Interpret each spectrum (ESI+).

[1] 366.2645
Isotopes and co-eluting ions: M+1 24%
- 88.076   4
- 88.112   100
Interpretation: Tentative composition C21H36NO4+. Estimated probability 0.88. Observed at 525 s. Collision energy 30.
Fragment ions: m/z 88.112 C5H14N+

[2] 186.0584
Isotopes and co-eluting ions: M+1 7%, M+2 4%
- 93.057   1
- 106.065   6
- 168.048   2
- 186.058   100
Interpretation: Tentative composition C8H12NO2S+. The call may need more than this one scan. Estimated probability 0.82. Observed at 523 s. Collision energy 30.
Fragment ions: m/z 93.057 C6H7N+• | m/z 106.065 C7H8N+ (CH4O2S lost) | m/z 168.048 C8H10NOS+ (H2O lost) | m/z 186.058 C8H12NO2S+ (precursor)

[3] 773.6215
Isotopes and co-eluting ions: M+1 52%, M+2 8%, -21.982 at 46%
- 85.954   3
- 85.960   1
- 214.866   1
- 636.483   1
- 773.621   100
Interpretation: Tentative composition C53H82NaO2+. This ion alone may not settle the call. Observed at 524 s. Collision energy 30.

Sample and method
Sample origin: Arabidopsis thaliana
MS platform: Thermo Q Exactive HF hybrid Orbitrap
Sample: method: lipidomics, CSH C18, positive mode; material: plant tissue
Study: Arabidopsis Nit1 knockout metabolomics
Repository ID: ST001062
